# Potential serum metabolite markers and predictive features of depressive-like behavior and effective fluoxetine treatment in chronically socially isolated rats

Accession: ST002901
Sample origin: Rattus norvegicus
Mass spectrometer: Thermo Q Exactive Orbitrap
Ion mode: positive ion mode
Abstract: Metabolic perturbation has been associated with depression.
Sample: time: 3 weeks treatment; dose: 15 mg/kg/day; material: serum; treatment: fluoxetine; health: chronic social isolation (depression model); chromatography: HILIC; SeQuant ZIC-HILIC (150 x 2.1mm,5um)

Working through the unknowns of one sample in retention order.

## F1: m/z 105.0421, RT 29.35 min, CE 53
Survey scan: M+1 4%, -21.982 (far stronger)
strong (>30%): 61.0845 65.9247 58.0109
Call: Composition C4H6N2Na+; not identified further. Another ion of the same compound would help confirm this.

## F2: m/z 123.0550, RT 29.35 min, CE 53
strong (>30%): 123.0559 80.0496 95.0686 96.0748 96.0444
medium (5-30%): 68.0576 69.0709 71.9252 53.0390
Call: Best structure, with high confidence: Nicotinamide, NC(=O)c1cccnc1 (C6H6N2O, [M+H]+). The spectrum may be mixed.

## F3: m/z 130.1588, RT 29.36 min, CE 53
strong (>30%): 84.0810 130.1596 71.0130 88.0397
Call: Best ion formula, uncertain: C8H20N+. Much of the strong signal is not assigned to this ion. The spectrum may be mixed.

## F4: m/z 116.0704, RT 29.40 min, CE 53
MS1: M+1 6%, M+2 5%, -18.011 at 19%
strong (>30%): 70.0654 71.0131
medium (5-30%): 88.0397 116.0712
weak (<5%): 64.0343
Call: Tentatively Proline, O=C(O)C1CCCN1 (C5H9NO2, [M+H]+). Likely class: Carboxylic acids and derivatives. Confidence 0.59.
Ranked candidates for C5H9NO2 [M+H]+: Proline, O=C(O)C1CCCN1: 0.59 | not listed: 0.41
Fragment ions: 70.0654 C4H8N+ (CH2O2 lost) | 71.0131 C3H3O2+ (C2H7N lost) | 88.0397 C3H6NO2+ (C2H4 lost) | 116.0712 precursor

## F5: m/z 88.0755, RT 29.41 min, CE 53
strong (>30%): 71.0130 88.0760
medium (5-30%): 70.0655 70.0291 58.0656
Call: Ion C4H10NO+, likely [M+H]+ of C4H9NO; structure open. Much of the strong signal is not assigned to this ion. The spectrum may be mixed.

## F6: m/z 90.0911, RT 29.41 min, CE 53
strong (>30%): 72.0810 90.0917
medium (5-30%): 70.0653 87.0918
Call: Likely Dimethylethanolamine, CN(C)CCO (C4H11NO, [M+H]+). Likely class: Organonitrogen compounds. Confidence 0.80. The spectrum may be mixed.
Ranked candidates for C4H11NO [M+H]+: Dimethylethanolamine, CN(C)CCO: 0.80 | not listed: 0.20
Fragment ions: 72.0810 C4H10N+ (H2O lost) | 90.0917 precursor

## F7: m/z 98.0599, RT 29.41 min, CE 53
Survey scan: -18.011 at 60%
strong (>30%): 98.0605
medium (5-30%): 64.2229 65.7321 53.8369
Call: Composition C5H8NO+; not identified further. This scan alone may not settle the call.

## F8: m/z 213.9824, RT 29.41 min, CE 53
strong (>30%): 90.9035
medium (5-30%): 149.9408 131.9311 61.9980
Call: Reads as inorganic or metal-containing ion. This scan alone may not settle the call. Confidence 0.78.

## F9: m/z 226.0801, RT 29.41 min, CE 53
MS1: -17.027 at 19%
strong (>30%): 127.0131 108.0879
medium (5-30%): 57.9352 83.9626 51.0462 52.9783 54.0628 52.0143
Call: Best ion formula, uncertain: C12H15ClNO+. The selected precursor is its M+2 isotope peak.

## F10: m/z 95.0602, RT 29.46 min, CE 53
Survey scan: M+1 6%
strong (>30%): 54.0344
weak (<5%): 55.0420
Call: Composition C5H7N2+; not identified further. Confidence 0.97.
Fragment ions: 54.0344 C3H4N+ (C2H3N lost)

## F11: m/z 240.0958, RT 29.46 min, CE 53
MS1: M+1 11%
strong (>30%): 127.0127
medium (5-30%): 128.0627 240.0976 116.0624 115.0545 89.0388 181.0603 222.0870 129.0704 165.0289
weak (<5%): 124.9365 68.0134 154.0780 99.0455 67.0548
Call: Composition C13H17ClNO+; not identified further. The selected precursor is its M+2 isotope peak.

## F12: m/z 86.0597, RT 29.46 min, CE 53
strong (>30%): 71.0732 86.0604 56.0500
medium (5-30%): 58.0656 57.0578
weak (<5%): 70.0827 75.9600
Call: Ion C4H8NO+, likely [M+H]+ of C4H7NO; structure open. The spectrum may be mixed.

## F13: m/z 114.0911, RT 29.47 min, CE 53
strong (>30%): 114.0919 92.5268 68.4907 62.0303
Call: Best ion formula, uncertain: C6H12NO+. This scan alone may not settle the call. The spectrum may be mixed.

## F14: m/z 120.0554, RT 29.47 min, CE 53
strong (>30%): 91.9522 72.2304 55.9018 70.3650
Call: Best ion formula, uncertain: C6H6N3+. This scan alone may not settle the call. Much of the strong signal is not assigned to this ion.

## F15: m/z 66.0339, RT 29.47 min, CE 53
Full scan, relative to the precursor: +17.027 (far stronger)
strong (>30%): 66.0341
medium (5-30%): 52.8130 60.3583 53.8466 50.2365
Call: Best ion formula, uncertain: C4H4N+. Another ion of the same compound would help confirm this.

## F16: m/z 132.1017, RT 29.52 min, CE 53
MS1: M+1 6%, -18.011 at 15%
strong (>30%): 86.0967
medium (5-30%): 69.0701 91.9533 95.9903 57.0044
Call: Ion C6H14NO2+, likely [M+H]+ of C6H13NO2; structure open. Likely class: Carboxylic acids and derivatives. Confidence 0.82.
Ranked candidates for C6H13NO2 [M+H]+: Leucine, CC(C)CC(N)C(=O)O: 0.34 | Norleucine, CCCCC(N)C(=O)O: 0.08 | Isoleucine, CCC(C)C(N)C(=O)O: 0.04 | not listed: 0.54
Fragment ions: 69.0701 C5H9+ (CH5NO2 lost) | 86.0967 C5H12N+ (CH2O2 lost)

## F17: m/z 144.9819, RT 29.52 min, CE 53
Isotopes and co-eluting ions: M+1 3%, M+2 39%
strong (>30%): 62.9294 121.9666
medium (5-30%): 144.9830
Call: Reads as inorganic or metal-containing ion. Confidence 0.65.

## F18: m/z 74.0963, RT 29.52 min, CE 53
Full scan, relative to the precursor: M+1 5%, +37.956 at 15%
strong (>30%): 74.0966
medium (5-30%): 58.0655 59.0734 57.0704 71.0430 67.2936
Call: Ion C4H12N+, likely [M+H]+ of C4H11N; structure open. Likely class: Organonitrogen compounds. Confidence 0.77.
Ranked candidates: Sec-Butylamine, CCC(C)N as [M+H]+: 0.30 | N-Butylamine, CCCCN as [M+H]+: 0.17 | Isobutylamine, CC(C)CN as [M+H]+: 0.12 | Tetramethylammonium, C[N+](C)(C)C as [M]+: 0.08 | not listed: 0.33
Fragment ions: 57.0704 C4H9+ (NH3 lost) | 58.0655 C3H8N+ (CH4 lost) | 74.0966 precursor

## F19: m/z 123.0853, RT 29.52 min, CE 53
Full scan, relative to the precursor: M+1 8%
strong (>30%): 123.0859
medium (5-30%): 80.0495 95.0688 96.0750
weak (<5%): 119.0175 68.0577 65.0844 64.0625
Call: Neutral losses: HCN to 96.0750.
